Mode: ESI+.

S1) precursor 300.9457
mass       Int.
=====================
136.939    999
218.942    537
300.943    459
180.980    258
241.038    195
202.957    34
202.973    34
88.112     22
Reads as inorganic or metal-containing ion. Estimated probability 0.80. RT = 26 s

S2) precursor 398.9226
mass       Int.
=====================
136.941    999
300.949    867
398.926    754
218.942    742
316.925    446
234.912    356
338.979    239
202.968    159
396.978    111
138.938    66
Reads as inorganic or metal-containing ion. Estimated probability 0.80. RT = 27 s

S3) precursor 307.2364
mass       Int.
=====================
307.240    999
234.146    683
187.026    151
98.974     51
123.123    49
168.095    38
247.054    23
Best ion formula, uncertain: C18H31N2O2+. RT = 31 s

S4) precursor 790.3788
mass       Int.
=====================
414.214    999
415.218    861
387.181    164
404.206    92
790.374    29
Likely formula C22H26O6 ([2M+NH4]+, ion C44H56NO12+). Another ion of the same compound would help confirm this. Estimated probability 0.82. RT = 35 s.
Fragment ions: 387.181 C22H27O6+ | 404.206 C22H30NO6+ | 414.214 C20H32NO8+ | 415.218 C17H35O11+ | 790.374 precursor

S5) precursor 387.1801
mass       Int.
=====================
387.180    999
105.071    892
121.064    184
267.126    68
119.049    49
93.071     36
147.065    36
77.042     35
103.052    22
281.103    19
Likely formula C22H26O6 ([M+H]+, ion C22H27O6+). Estimated probability 0.90. RT = 36 s.
Chance of each structure for C22H26O6 [M+H]+: 0.51 Cc1ccc(C2OC3COC(c4ccc(C)cc4)OC3C(C(O)CO)O2)cc1 | 0.05 Cc1ccc(C2OCC(C3OC(c4ccc(C)cc4)OC3C(O)CO)O2)cc1 | 0.04 Cc1ccc(C2OCC(C(O)C(O)C3COC(c4ccc(C)cc4)O3)O2)cc1 | 0.40 other
Fragment ions: 105.071 C8H9+ | 119.049 C8H7O+ | 121.064 C8H9O+ | 147.065 C6H11O4+ | 387.180 precursor

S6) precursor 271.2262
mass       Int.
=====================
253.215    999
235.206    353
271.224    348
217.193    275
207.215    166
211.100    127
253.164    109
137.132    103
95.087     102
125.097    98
Likely formula C16H30O3 ([M+H]+, ion C16H31O3+). A better scan would help confirm this. Estimated probability 0.75. RT = 42 s.
Fragment ions: 137.132 C10H17+ | 235.206 C16H27O+ (2 H2O lost) | 253.215 C16H29O2+ (H2O lost) | 271.224 precursor

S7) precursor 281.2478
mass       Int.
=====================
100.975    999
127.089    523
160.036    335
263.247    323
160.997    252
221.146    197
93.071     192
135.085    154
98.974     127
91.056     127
Small ions: 93.071 C7H9+. No formula scored well. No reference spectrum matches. RT = 49 s

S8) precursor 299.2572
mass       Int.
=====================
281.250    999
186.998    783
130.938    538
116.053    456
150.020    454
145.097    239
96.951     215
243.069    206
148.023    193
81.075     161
The ion is C18H35O3+. Much of the strong signal is not assigned to this ion. RT = 49 s

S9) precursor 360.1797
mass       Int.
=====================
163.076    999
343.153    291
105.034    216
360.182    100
Tentatively Di(propylene glycol) dibenzoate, CC(COCC(C)OC(=O)c1ccccc1)OC(=O)c1ccccc1 or a related isomer (C20H22O5, [M+NH4]+). Estimated probability 0.58. RT = 54 s.
Chance of each structure for C20H22O5 [M+NH4]+: 0.40 Di(propylene glycol) dibenzoate, CC(COCC(C)OC(=O)c1ccccc1)OC(=O)c1ccccc1 | 0.08 3-(3-benzoyloxypropoxy)propyl benzoate, O=C(OCCCOCCCOC(=O)c1ccccc1)c1ccccc1 | 0.04 2-(2-benzoyloxypropoxy)propyl benzoate, CC(COC(=O)c1ccccc1)OCC(C)OC(=O)c1ccccc1 | 0.03 2-(1-benzoyloxypropan-2-yloxy)propyl benzoate, CC(COC(=O)c1ccccc1)OC(C)COC(=O)c1ccccc1 | 0.45 other
Fragment ions: 105.034 C7H5O+ | 163.076 C10H11O2+ | 343.153 C20H23O5+ (NH3 lost) | 360.182 precursor

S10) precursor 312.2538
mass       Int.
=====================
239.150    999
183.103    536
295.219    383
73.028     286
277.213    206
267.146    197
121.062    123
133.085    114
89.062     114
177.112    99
The ion is C18H34NO3+. RT = 57 s

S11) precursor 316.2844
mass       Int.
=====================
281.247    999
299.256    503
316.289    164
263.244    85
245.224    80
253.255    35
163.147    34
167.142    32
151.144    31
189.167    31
Best ion formula, uncertain: C18H38NO3+. A better scan would help confirm this. Estimated probability 0.73. RT = 57 s.
Fragment ions: 281.247 C18H33O2+ (H2O + NH3 lost)

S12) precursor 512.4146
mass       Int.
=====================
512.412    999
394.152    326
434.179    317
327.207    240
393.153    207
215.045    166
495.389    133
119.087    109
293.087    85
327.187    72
Best ion formula, uncertain: C26H58NO8+. A better scan would help confirm this. RT = 57 s

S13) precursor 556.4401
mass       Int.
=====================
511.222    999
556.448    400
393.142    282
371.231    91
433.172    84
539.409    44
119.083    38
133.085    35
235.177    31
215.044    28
Best ion formula, uncertain: C28H62NO9+. Much of the strong signal is not assigned to this ion. RT = 57 s

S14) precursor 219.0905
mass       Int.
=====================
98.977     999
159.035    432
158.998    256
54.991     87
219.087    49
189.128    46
Reads as metal adduct ion. Estimated probability 0.71. RT = 59 s

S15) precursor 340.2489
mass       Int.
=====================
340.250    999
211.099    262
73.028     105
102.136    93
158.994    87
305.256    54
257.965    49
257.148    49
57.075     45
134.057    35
Small ions: 73.028 C3H5O2+. No formula scored well. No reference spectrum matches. RT = 59 s

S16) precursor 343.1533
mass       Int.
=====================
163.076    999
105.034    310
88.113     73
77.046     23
Tentatively Di(propylene glycol) dibenzoate, CC(COCC(C)OC(=O)c1ccccc1)OC(=O)c1ccccc1 (C20H22O5, [M+H]+). Estimated probability 0.64. RT = 59 s.
Chance of each structure for C20H22O5 [M+H]+: 0.64 Di(propylene glycol) dibenzoate, CC(COCC(C)OC(=O)c1ccccc1)OC(=O)c1ccccc1 | 0.17 3-(3-benzoyloxypropoxy)propyl benzoate, O=C(OCCCOCCCOC(=O)c1ccccc1)c1ccccc1 | 0.12 2-(2-benzoyloxypropoxy)propyl benzoate, CC(COC(=O)c1ccccc1)OCC(C)OC(=O)c1ccccc1 | 0.07 other
Fragment ions: 105.034 C7H5O+ | 163.076 C10H11O2+

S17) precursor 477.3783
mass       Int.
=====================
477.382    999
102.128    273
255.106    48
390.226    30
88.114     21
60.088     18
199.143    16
Small ions: 102.128 C6H16N+. Formula candidates: C27H49N4O3+ (score 0.11, explains 66%). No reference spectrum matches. RT = 61 s

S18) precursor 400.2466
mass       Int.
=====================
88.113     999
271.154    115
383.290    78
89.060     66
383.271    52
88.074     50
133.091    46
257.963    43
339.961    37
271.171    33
Small ions: 89.060 C4H9O2+, 88.113 C5H14N+. No formula scored well. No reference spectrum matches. RT = 62 s

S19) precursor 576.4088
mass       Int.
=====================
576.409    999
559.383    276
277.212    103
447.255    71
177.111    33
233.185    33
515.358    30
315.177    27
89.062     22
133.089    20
Tentatively Anapoe-X-114, CC(C)(C)CC(C)(C)c1ccc(OCCOCCOCCOCCOCCOCCOCCOCCO)cc1 (C30H54O9, [M+NH4]+). A better scan would help confirm this. Estimated probability 0.56. RT = 63 s.
Chance of each structure for C30H54O9 [M+NH4]+: 0.56 Anapoe-X-114, CC(C)(C)CC(C)(C)c1ccc(OCCOCCOCCOCCOCCOCCOCCOCCO)cc1 | 0.04 CCCCCCCCc1ccc(OCCOCCOCCOCCOCCOCCOCCOCCO)cc1 | 0.40 other
Fragment ions: 177.111 C8H17O4+ | 515.358 C28H51O8+ (C2H7NO lost) | 559.383 C30H55O9+ (NH3 lost) | 576.409 precursor

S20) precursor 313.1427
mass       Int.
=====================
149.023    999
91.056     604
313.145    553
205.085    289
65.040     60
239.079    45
Likely Benzyl butyl phthalate, CCCCOC(=O)c1ccccc1C(=O)OCc1ccccc1 or a close isomer (C19H20O4, [M+H]+). Class: Benzene and substituted derivatives. Estimated probability 0.81. RT = 64 s.
Chance of each structure for C19H20O4 [M+H]+: 0.45 Benzyl butyl phthalate, CCCCOC(=O)c1ccccc1C(=O)OCc1ccccc1 | 0.55 other
Fragment ions: 149.023 C8H5O3+ | 205.085 C12H13O3+ | 313.145 precursor

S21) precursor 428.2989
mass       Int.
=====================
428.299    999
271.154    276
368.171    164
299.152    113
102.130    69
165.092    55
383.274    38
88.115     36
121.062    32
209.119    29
Small ions: 165.092 C10H13O2+. No formula scored well. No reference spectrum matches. RT = 65 s

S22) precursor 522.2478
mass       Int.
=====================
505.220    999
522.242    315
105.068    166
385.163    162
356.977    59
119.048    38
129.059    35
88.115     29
Formula candidates: C25H41NNaO7S+ (score 0.26, explains 77%). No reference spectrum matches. RT = 65 s

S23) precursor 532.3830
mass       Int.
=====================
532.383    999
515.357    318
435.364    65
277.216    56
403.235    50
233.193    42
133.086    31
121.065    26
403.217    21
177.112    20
Likely CC(C)(C)CC(C)(C)c1ccc(OCCOCCOCCOCCOCCOCCOCCO)cc1 (C28H50O8, [M+NH4]+). Estimated probability 0.70. RT = 65 s.
Chance of each structure for C28H50O8 [M+NH4]+: 0.70 CC(C)(C)CC(C)(C)c1ccc(OCCOCCOCCOCCOCCOCCOCCO)cc1 | 0.03 CCCCCC(C)(C)c1ccc(OCCOCCOCCOCCOCCOCCOCCO)cc1 | 0.27 other
Fragment ions: 121.065 C8H9O+ | 277.216 C18H29O2+ | 515.357 C28H51O8+ (NH3 lost) | 532.383 precursor

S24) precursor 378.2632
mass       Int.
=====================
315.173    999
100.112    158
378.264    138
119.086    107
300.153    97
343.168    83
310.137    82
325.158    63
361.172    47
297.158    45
Best ion formula, uncertain: C22H36NO4+. A better scan would help confirm this. Much of the strong signal is not assigned to this ion. RT = 68 s

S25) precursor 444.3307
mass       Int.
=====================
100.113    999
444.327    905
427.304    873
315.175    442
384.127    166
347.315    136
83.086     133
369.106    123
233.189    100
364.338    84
The ion is C24H46NO6+. A better scan would help confirm this. RT = 68 s

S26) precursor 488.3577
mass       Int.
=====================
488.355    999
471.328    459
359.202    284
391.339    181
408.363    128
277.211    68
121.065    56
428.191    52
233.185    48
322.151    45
The ion is C26H50NO7+. A better scan would help confirm this. RT = 68 s

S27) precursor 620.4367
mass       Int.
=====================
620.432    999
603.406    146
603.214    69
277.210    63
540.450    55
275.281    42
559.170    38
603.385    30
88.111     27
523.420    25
Best ion formula, uncertain: C32H62NO10+. A better scan would help confirm this. RT = 68 s

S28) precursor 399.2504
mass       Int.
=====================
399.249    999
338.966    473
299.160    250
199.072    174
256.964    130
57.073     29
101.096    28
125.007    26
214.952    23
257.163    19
Best ion formula, uncertain: C18H40O7P+. RT = 73 s

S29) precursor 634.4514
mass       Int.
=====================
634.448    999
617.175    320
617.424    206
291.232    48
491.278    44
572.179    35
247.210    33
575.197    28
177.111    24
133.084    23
The ion is C33H64NO10+. A better scan would help confirm this. RT = 76 s

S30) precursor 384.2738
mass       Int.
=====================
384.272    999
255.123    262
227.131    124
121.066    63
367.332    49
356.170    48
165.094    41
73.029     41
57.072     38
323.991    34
Small ions: 73.029 C3H5O2+. Formula candidates: C21H38NO5+ (score 0.11, explains 29%). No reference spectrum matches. RT = 78 s

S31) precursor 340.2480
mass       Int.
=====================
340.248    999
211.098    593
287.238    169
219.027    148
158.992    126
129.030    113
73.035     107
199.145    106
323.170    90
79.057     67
Best ion formula, uncertain: C19H34NO4+. A better scan would help confirm this. RT = 79 s

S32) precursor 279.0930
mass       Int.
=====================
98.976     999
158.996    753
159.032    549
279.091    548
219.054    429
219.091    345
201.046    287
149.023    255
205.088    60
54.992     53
Reads as metal adduct ion. Estimated probability 0.62. RT = 82 s

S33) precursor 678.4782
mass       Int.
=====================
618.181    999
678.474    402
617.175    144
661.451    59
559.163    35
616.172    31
Best ion formula, uncertain: C35H68NO11+. Much of the strong signal is not assigned to this ion. RT = 84 s

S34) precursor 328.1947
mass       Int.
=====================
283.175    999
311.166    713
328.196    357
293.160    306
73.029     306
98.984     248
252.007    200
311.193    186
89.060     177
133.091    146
Tentatively O=COCCOCCOCCOCCOCCOCCO or a related isomer (C13H26O8, [M+NH4]+). Estimated probability 0.52. RT = 85 s.
Chance of each structure for C13H26O8 [M+NH4]+: 0.39 O=COCCOCCOCCOCCOCCOCCO | 0.61 other
Fragment ions: 73.029 C3H5O2+ | 89.060 C4H9O2+ | 283.175 C12H27O7+ (CH3NO lost) | 293.160 C13H25O7+ (H2O + NH3 lost) | 328.196 precursor

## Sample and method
Sample origin: Homo sapiens
Treatment: before acute exercise
Method: QTOF positive mode
Material: subcutaneous adipose tissue
Project: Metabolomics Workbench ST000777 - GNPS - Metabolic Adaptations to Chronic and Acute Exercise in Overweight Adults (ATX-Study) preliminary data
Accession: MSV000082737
